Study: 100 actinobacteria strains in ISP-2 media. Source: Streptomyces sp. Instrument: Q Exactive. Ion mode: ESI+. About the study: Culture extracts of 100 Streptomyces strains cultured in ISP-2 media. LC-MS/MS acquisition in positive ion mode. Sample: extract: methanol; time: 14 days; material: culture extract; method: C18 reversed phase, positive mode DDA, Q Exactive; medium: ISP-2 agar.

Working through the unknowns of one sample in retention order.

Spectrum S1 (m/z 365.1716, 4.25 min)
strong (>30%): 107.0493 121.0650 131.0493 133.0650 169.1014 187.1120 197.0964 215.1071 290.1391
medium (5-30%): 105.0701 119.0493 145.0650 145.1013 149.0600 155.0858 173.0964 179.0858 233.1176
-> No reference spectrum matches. Ranked ion formulas (unconfirmed): C16H30O7P+ 0.56; C18H25N2O6+ 0.24. Top candidate: [M+H]+ of C16H29O7P. Under C16H30O7P+: fragment formulas: 233.1176 C14H17O3+, 215.1071 C14H15O2+, 197.0964 C14H13O+, 187.1120 C13H15O+, 179.0858 C14H11+, 173.0964 C12H13O+, 169.1014 C13H13+, 155.0858 C12H11+, 149.0600 C9H9O2+, 145.1013 C11H13+, 145.0650 C10H9O+, 133.0650 C9H9O+, 131.0493 C9H7O+, 121.0650 C8H9O+, 119.0493 C8H7O+, 107.0493 C7H7O+, 105.0701 C8H9+.

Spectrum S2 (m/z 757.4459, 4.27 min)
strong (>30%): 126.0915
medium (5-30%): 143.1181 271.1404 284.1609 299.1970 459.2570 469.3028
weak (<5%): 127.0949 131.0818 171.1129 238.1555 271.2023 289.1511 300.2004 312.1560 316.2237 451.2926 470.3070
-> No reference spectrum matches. No formula scored well. Fragments with one fitting formula: 143.1181 C7H15N2O+, 126.0915 C7H12NO+.

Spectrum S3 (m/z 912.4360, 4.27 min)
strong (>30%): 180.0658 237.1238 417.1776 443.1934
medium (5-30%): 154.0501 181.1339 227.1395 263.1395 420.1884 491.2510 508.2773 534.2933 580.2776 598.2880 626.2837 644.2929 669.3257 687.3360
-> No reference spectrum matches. No formula scored well. Fragments with one fitting formula: 154.0501 C7H8NO3+.

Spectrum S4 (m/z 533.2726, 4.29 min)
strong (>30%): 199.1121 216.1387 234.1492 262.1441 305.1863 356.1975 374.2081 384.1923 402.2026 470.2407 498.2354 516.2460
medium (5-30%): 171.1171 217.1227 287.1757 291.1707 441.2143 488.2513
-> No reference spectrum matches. No formula scored well. Neutral losses: NH3 to 516.2460, H2O + NH3 to 498.2354, CH3NO to 488.2513. Fragments with one fitting formula: 171.1171 C13H15+.

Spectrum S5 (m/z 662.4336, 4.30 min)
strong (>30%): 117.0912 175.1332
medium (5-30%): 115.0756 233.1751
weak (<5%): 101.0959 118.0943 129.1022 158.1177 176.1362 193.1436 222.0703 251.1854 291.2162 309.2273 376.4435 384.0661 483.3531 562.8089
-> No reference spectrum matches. No formula scored well. Fragments with one fitting formula: 117.0912 C6H13O2+, 115.0756 C6H11O2+.

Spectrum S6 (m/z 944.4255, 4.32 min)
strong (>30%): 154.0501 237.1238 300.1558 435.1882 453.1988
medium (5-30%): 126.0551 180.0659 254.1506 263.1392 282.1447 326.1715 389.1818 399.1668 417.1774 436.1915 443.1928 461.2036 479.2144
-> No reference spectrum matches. No formula scored well. Fragments with one fitting formula: 154.0501 C7H8NO3+, 126.0551 C6H8NO2+.

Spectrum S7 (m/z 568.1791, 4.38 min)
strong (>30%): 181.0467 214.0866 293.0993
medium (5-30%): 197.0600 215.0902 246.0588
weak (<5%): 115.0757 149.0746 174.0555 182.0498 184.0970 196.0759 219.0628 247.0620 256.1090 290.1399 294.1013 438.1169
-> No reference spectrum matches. Ranked ion formulas (unconfirmed): C27H31NNaO11+ 0.60. Top candidate: [M+Na]+ of C27H31NO11. Under C27H31NNaO11+: main product ions: 293.0993 C13H18NaO6+, 246.0588 C7H13NNaO7+, 214.0866 C13H12NO2+, 197.0600 C13H9O2+, 181.0467 C7H10NaO4+.

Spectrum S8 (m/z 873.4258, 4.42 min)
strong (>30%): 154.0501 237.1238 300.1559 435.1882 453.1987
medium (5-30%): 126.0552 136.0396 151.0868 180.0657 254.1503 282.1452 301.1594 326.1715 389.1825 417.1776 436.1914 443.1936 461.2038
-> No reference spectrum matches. No formula scored well. Fragments with one fitting formula: 154.0501 C7H8NO3+, 151.0868 C8H11N2O+, 126.0552 C6H8NO2+.

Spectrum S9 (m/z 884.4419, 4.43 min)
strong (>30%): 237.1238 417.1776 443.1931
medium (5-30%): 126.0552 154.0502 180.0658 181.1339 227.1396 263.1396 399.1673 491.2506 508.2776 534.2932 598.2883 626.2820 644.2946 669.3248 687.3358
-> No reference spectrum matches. No formula scored well. Fragments with one fitting formula: 154.0502 C7H8NO3+, 126.0552 C6H8NO2+.

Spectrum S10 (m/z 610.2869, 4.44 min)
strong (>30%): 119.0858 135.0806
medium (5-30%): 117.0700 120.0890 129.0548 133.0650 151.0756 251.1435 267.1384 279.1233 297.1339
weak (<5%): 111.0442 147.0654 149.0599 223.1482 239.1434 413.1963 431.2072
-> Ion formula probably C31H40N5O8+. Another ion of the same compound would help confirm this.
Peak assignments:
- 267.1384 = C18H19O2+
- 251.1435 = C18H19O+
- 223.1482 = C17H19+
- 151.0756 = C9H11O2+
- 149.0599 = C9H9O2+
- 135.0806 = C9H11O+
- 133.0650 = C9H9O+
- 129.0548 = C6H9O3+
- 119.0858 = C9H11+
- 117.0700 = C9H9+
- 111.0442 = C6H7O2+

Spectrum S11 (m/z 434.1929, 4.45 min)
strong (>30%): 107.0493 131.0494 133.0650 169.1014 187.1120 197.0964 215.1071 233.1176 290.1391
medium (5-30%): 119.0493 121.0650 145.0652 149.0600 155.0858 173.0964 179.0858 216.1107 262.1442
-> Ion formula probably C21H28N3O7+. This scan alone may not settle the call.
Peak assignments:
- 290.1391 = C16H20NO4+
- 262.1442 = C15H20NO3+
- 233.1176 = C14H17O3+
- 215.1071 = C14H15O2+
- 197.0964 = C14H13O+
- 187.1120 = C13H15O+
- 179.0858 = C14H11+
- 173.0964 = C12H13O+
- 169.1014 = C13H13+
- 155.0858 = C12H11+
- 149.0600 = C9H9O2+
- 145.0652 = C10H9O+
- 133.0650 = C9H9O+
- 131.0494 = C9H7O+
- 121.0650 = C8H9O+
- 119.0493 = C8H7O+
- 107.0493 = C7H7O+

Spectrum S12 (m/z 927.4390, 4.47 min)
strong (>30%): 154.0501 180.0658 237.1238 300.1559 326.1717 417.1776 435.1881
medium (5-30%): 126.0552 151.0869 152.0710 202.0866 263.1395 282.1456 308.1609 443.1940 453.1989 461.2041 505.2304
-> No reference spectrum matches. No formula scored well. Fragments with one fitting formula: 154.0501 C7H8NO3+, 152.0710 C8H10NO2+, 151.0869 C8H11N2O+, 126.0552 C6H8NO2+.

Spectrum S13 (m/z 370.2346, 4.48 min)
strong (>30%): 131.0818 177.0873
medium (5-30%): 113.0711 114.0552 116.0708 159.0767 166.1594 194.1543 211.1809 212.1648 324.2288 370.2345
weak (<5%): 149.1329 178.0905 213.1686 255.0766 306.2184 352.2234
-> Ion formula probably C18H32N3O5+.
Peak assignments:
- 370.2345 = precursor
- 324.2288 = C17H30N3O3+ (loss of CH2O2)
- 306.2184 = C17H28N3O2+ (loss of CH2O2 + H2O)
- 212.1648 = C12H22NO2+
- 211.1809 = C12H23N2O+
- 194.1543 = C12H20NO+
- 177.0873 = C6H13N2O4+
- 166.1594 = C11H20N+
- 159.0767 = C6H11N2O3+
- 131.0818 = C5H11N2O2+
- 116.0708 = C5H10NO2+
- 114.0552 = C5H8NO2+
- 113.0711 = C5H9N2O+

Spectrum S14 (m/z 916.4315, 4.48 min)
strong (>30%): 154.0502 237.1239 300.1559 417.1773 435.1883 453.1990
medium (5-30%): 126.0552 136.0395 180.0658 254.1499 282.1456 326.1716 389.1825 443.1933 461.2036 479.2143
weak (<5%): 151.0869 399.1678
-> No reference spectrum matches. No formula scored well. Fragments with one fitting formula: 154.0502 C7H8NO3+, 126.0552 C6H8NO2+.

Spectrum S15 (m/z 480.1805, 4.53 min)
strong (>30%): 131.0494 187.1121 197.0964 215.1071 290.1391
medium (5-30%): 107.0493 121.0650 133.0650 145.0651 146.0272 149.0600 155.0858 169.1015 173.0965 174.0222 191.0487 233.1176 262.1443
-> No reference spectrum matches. Ranked ion formulas (unconfirmed): C22H30N3O7S+ 0.12. Fragments with one fitting formula: 169.1015 C13H13+, 155.0858 C12H11+, 121.0650 C8H9O+, 107.0493 C7H7O+.
